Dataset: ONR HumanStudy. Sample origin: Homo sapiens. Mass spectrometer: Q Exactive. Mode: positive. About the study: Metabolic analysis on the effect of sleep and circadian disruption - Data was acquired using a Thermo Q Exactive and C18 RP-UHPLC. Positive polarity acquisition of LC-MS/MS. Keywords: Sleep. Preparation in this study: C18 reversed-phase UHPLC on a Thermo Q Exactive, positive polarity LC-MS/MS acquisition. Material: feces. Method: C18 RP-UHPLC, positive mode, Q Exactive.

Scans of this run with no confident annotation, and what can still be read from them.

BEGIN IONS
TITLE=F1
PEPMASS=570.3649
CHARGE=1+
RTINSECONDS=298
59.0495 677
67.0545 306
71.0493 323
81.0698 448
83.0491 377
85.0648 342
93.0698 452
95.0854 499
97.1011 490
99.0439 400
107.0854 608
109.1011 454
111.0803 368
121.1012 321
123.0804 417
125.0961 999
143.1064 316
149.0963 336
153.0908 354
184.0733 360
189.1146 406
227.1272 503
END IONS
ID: Small ions: 121.1012 C9H13+, 109.1011 C8H13+, 107.0854 C8H11+, 97.1011 C7H13+, 95.0854 C7H11+, 93.0698 C7H9+, 81.0698 C6H9+, 67.0545 C5H7+, 59.0495 C3H7O+. Ranked ion formulas (unconfirmed): C30H52NO9+ (100% of fragment height).

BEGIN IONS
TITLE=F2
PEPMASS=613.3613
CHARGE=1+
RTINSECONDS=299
67.0545 285 C5H7+
71.0499 315 C4H7O+
81.0699 468 C6H9+
93.0698 474 C7H9+
95.0854 540 C7H11+
97.1011 438 C7H13+
99.0440 620 C5H7O2+
107.0854 669 C8H11+
109.0649 347 C7H9O+
109.1011 431 C8H13+
111.0816 317 C7H11O+
121.1012 330 C9H13+
123.0804 473
125.0961 989
133.1012 356 C10H13+
135.1169 283 C10H15+
143.1086 320
149.0979 279
163.1115 434 C11H15O+
189.1145 367
227.1273 999 C12H19O4+
447.3459 298 C28H47O4+
END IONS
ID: Tentative composition C32H53O11+. Another ion of the same compound would help confirm this. Confidence 0.67.

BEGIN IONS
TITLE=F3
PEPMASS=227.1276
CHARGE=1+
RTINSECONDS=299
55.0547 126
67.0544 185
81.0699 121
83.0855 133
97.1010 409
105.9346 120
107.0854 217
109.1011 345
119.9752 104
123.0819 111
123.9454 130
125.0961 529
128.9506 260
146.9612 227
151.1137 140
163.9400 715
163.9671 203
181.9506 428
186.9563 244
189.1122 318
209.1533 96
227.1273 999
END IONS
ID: Ion formula C12H19O4+; adduct and structure open. Possibly formed in the source.

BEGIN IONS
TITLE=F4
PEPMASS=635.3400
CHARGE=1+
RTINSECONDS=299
59.0499 315 C3H7O+
81.0699 458 C6H9+
89.0597 596 C4H9O2+
93.0698 478 C7H9+
95.0854 497 C7H11+
97.0648 344 C6H9O+
97.1011 533 C7H13+
107.0855 587 C8H11+
109.0647 314 C7H9O+
109.1010 381 C8H13+
111.0804 331 C7H11O+
119.0869 344
121.1011 343 C9H13+
123.0803 375
125.0960 999
133.0858 301 C6H13O3+
149.0962 391 C10H13O+
163.1121 304 C11H15O+
189.1146 533
227.1311 907
249.1096 330 C12H18NaO4+
447.3479 339
END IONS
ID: Tentative composition C32H52NaO11+. Another ion of the same compound would help confirm this. Confidence 0.82.

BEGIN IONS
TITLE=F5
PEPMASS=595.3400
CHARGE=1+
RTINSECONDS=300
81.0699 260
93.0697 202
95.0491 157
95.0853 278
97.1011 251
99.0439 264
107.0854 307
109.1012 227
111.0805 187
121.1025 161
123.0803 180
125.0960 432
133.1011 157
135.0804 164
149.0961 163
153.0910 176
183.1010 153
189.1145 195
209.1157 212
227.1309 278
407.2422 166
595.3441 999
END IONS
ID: Small ions: 133.1011 C10H13+, 109.1012 C8H13+, 107.0854 C8H11+, 97.1011 C7H13+, 95.0853 C7H11+, 93.0697 C7H9+, 81.0699 C6H9+.

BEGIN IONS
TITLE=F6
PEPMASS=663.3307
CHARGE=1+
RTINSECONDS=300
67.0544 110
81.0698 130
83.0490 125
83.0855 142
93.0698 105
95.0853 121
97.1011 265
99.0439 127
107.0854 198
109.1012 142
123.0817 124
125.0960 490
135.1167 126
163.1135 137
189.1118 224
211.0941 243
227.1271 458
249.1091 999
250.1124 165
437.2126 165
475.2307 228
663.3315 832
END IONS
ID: Small ions: 135.1167 C10H15+, 109.1012 C8H13+, 107.0854 C8H11+, 97.1011 C7H13+, 95.0853 C7H11+, 93.0698 C7H9+, 83.0855 C6H11+, 81.0698 C6H9+, 67.0544 C5H7+.

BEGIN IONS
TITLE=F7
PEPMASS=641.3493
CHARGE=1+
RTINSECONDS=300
59.0495 159 C3H7O+
81.0699 227 C6H9+
83.0856 162 C6H11+
93.0697 230 C7H9+
95.0854 215 C7H11+
97.1011 310 C7H13+
99.0439 188 C5H7O2+
107.0854 313 C8H11+
109.0647 139 C7H9O+
109.1012 189 C8H13+
119.0854 135 C9H11+
121.1010 133 C9H13+
123.0805 156
125.0961 526
133.1012 139 C10H13+
135.1168 186 C10H15+
145.1011 147 C11H13+
153.0910 132 C9H13O2+
163.1115 300 C11H15O+
189.1121 336 C9H17O4+
227.1274 999 C12H19O4+
397.2216 200
END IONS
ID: Tentative composition C31H54NaO12+. Another ion of the same compound would help confirm this. Confidence 0.80.

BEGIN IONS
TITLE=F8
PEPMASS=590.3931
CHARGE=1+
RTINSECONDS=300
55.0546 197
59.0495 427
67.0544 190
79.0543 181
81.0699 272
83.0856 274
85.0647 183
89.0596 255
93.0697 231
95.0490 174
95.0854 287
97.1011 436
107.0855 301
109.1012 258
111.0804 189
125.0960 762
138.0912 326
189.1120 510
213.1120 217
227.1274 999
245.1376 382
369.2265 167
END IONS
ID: Small ions: 109.1012 C8H13+, 107.0855 C8H11+, 97.1011 C7H13+, 95.0854 C7H11+, 93.0697 C7H9+, 89.0596 C4H9O2+, 83.0856 C6H11+, 81.0699 C6H9+, 79.0543 C6H7+, 67.0544 C5H7+, 59.0495 C3H7O+, 55.0546 C4H7+.

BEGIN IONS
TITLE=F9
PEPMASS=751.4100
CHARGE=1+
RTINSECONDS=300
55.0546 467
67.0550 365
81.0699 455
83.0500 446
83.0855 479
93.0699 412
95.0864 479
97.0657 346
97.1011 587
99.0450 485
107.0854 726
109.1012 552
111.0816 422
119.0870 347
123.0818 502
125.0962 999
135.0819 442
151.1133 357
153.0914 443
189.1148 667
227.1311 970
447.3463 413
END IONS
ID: Small ions: 111.0816 C7H11O+, 109.1012 C8H13+, 107.0854 C8H11+, 99.0450 C5H7O2+, 97.1011 C7H13+, 97.0657 C6H9O+, 95.0864 C7H11+, 93.0699 C7H9+, 83.0855 C6H11+, 83.0500 C5H7O+, 81.0699 C6H9+, 67.0550 C5H7+, 55.0546 C4H7+.

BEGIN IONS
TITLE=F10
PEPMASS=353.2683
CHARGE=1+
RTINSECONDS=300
67.0545 481 C5H7+
79.0543 277 C6H7+
81.0699 744 C6H9+
93.0698 504 C7H9+
95.0854 727 C7H11+
107.0854 457 C8H11+
109.1011 351 C8H13+
119.0856 163 C9H11+
121.1011 449 C9H13+
123.1167 178 C9H15+
131.0855 222 C10H11+
135.1168 400 C10H15+
145.1012 228 C11H13+
147.1168 171 C11H15+
149.1324 348 C11H17+
159.1167 178 C12H15+
161.1322 185 C12H17+
163.1479 282 C12H19+
173.1324 263 C13H17+
243.2101 490 C18H27+
261.2205 999 C18H29O+ loss of C3H8O3
262.2239 241
END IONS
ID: A weak lead: MG 18:3, C21H36O4, [M+H]+. Confidence 0.57.

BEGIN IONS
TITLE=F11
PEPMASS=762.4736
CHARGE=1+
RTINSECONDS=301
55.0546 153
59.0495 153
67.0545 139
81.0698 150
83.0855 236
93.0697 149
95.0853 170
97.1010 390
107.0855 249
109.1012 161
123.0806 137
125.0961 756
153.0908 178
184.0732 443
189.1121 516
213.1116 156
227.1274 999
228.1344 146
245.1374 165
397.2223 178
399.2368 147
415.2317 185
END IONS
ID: Small ions: 109.1012 C8H13+, 107.0855 C8H11+, 97.1010 C7H13+, 95.0853 C7H11+, 93.0697 C7H9+, 83.0855 C6H11+, 81.0698 C6H9+, 67.0545 C5H7+, 59.0495 C3H7O+, 55.0546 C4H7+.

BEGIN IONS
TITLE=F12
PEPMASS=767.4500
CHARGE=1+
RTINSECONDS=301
55.0550 284 C4H7+
81.0700 483 C6H9+
83.0500 286 C5H7O+
83.0855 338 C6H11+
89.0597 355 C4H9O2+
93.0698 403 C7H9+
95.0853 500 C7H11+
97.1011 495 C7H13+
99.0440 428 C5H7O2+
107.0856 653 C8H11+
109.0647 330 C7H9O+
109.1012 400 C8H13+
119.0870 279
121.1024 275 C9H13+
123.0808 365
125.0962 999
153.0907 310 C9H13O2+
165.0930 261
183.1041 301
189.1145 312
227.1275 585 C12H19O4+
447.3485 312 C28H47O4+
END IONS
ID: Tentative composition C39H68NaO13+. Another ion of the same compound would help confirm this. Confidence 0.62.

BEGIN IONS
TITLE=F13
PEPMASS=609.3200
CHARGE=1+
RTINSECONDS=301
81.0699 341 C6H9+
93.0697 340 C7H9+
95.0855 370 C7H11+
107.0490 999 C7H7O+
107.0854 460 C8H11+
125.0960 687
133.0648 520 C9H9O+
145.0648 353 C10H9O+
187.1117 453 C13H15O+
223.0754 500 C15H11O2+
227.1310 407
237.0905 356 C16H13O2+
251.1057 420
267.0999 566
279.1370 984
293.1154 530
295.1320 549
309.1105 876
447.3482 394 C28H47O4+
515.2216 498
573.2629 888
574.2638 401
END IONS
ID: Tentative composition C30H50NaO11+. Another ion of the same compound would help confirm this. Confidence 0.55.

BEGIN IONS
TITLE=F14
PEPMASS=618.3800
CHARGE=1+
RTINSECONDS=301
59.0495 106 C3H7O+
67.0544 107 C5H7+
81.0700 198 C6H9+
83.0855 175 C6H11+
89.0595 108 C4H9O2+
93.0699 117 C7H9+
95.0854 153 C7H11+
97.1011 350 C7H13+
107.0854 195 C8H11+
109.1010 130 C8H13+
123.1168 167 C9H15+
125.0961 599
171.1015 111 C9H15O3+
189.1121 467 C9H17O4+
213.1116 119 C11H17O4+
227.1274 999 C12H19O4+
228.1308 125
245.1378 132 C12H21O5+
397.2217 269 C21H33O7+
413.2537 266 C22H37O7+
415.2318 240 C21H35O8+
583.3477 105 C31H51O10+ loss of H2O + NH3
END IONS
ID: Tentative composition C31H56NO11+.

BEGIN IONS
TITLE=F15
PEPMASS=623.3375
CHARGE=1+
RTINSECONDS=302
81.0699 206 C6H9+
83.0863 191 C6H11+
89.0596 486 C4H9O2+
93.0697 197 C7H9+
95.0855 223 C7H11+
97.1011 287 C7H13+
99.0438 175 C5H7O2+
107.0854 290 C8H11+
109.1024 194 C8H13+
119.0868 163
125.0960 515
133.0861 381 C6H13O3+
149.0980 165
177.1130 168 C8H17O4+
189.1147 190
209.1150 333 C10H18NaO3+
211.0973 324 C11H15O4+
227.1274 450 C12H19O4+
435.2348 269
437.2231 178
447.3459 185
623.3383 999 C31H52NaO11+ precursor
END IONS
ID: Ion C31H52NaO11+, likely [M+Na]+ of C31H52O11; structure open. A better scan would help confirm this. Confidence 0.76.

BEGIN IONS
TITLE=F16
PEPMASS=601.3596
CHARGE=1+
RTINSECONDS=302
55.0546 209 C4H7+
59.0495 303 C3H7O+
67.0544 237 C5H7+
81.0698 351 C6H9+
83.0855 249 C6H11+
89.0596 446 C4H9O2+
93.0697 290 C7H9+
95.0854 365 C7H11+
97.1011 571 C7H13+
99.0440 322 C5H7O2+
107.0854 416 C8H11+
109.1010 299 C8H13+
111.0803 217 C7H11O+
121.1011 242 C9H13+
123.0803 277
125.0961 911
133.0860 318 C6H13O3+
133.1013 251 C10H13+
153.0909 235 C9H13O2+
189.1121 529 C9H17O4+
227.1273 999 C12H19O4+
447.3466 210 C28H47O4+
END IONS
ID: Tentative composition C31H53O11+. Another ion of the same compound would help confirm this. Confidence 0.89.

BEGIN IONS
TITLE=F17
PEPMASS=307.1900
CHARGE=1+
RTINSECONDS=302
67.0544 230 C5H7+
71.0857 392 C5H11+
79.0543 260 C6H7+
81.0699 503 C6H9+
95.0854 514 C7H11+
97.1011 209 C7H13+
99.0804 362 C6H11O+
105.0698 291 C8H9+
107.0854 274 C8H11+
109.1010 287 C8H13+
123.0804 999
125.0961 224
151.0751 438 C9H11O2+
164.1091 199
165.0909 459 C10H13O2+
191.1066 198 C12H15O2+
192.1382 916
193.1227 424 C12H17O2+
289.1786 408 C18H25O3+ loss of H2O
290.2156 327
291.1939 456
307.1933 254 C18H27O4+ precursor
END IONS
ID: Ion formula C18H27O4+; adduct and structure open. A better scan would help confirm this. Confidence 0.98.

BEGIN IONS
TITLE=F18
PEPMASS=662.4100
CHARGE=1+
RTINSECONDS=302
55.0546 373 C4H7+
59.0495 465 C3H7O+
67.0545 403 C5H7+
81.0699 500 C6H9+
83.0492 439 C5H7O+
89.0597 434 C4H9O2+
93.0699 404 C7H9+
95.0855 521 C7H11+
97.1010 444 C7H13+
99.0449 314 C5H7O2+
107.0854 741 C8H11+
109.0649 320 C7H9O+
109.1011 502 C8H13+
119.0855 324 C9H11+
121.1012 345 C9H13+
123.0806 339
125.0961 999
133.1012 273 C10H13+
149.0960 296 C10H13O+
153.0910 295 C9H13O2+
189.1144 436
227.1271 887 C12H19O4+
END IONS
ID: Tentative composition C33H60NO12+. Confidence 0.76.

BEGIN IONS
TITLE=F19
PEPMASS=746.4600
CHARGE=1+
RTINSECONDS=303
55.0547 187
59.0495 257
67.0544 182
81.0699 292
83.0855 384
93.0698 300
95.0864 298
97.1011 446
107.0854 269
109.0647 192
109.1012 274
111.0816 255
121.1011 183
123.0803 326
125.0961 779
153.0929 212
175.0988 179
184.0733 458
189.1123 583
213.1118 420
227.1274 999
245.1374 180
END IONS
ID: Small ions: 121.1011 C9H13+, 111.0816 C7H11O+, 109.1012 C8H13+, 107.0854 C8H11+, 97.1011 C7H13+, 95.0864 C7H11+, 93.0698 C7H9+, 83.0855 C6H11+, 81.0699 C6H9+, 67.0544 C5H7+, 59.0495 C3H7O+, 55.0547 C4H7+.

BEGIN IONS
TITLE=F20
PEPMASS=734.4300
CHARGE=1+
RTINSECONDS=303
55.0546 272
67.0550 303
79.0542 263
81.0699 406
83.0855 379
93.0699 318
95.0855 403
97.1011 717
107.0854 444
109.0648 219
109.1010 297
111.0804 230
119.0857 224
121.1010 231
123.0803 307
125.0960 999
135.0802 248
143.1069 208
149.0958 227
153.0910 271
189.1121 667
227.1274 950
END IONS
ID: Small ions: 121.1010 C9H13+, 119.0857 C9H11+, 109.1010 C8H13+, 107.0854 C8H11+, 97.1011 C7H13+, 95.0855 C7H11+, 93.0699 C7H9+, 83.0855 C6H11+, 81.0699 C6H9+, 79.0542 C6H7+, 67.0550 C5H7+, 55.0546 C4H7+. Ranked ion formulas (unconfirmed): C36H64NO14+ (100% of fragment height).

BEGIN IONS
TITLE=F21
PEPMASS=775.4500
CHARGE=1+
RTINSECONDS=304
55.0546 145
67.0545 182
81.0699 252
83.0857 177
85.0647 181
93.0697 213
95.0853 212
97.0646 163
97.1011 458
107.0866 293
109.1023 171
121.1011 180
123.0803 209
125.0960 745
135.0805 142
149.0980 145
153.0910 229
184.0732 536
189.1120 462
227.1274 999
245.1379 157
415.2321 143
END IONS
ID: Small ions: 121.1011 C9H13+, 109.1023 C8H13+, 107.0866 C8H11+, 97.1011 C7H13+, 95.0853 C7H11+, 93.0697 C7H9+, 83.0857 C6H11+, 81.0699 C6H9+, 67.0545 C5H7+, 55.0546 C4H7+.

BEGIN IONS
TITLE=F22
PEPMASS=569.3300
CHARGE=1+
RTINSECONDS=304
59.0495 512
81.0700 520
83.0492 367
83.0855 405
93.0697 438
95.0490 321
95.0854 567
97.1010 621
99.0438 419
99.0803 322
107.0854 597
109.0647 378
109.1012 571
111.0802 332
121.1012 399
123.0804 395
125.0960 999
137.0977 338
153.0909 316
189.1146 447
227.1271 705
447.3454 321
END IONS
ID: Small ions: 121.1012 C9H13+, 109.1012 C8H13+, 107.0854 C8H11+, 97.1010 C7H13+, 95.0854 C7H11+, 93.0697 C7H9+, 83.0855 C6H11+, 81.0700 C6H9+, 59.0495 C3H7O+. Ranked ion formulas (unconfirmed): C30H49O10+ (91% of fragment height).
